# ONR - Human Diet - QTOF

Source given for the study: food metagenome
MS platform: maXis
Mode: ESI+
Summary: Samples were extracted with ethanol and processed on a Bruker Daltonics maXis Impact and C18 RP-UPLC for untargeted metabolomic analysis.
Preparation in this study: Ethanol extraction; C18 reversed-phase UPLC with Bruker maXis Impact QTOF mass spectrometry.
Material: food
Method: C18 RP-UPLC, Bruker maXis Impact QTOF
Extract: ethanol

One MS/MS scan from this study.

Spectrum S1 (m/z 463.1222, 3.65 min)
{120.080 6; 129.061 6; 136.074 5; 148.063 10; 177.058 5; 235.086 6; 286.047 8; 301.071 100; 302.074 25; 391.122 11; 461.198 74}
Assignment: Ion formula C22H23O11+; adduct and structure open.
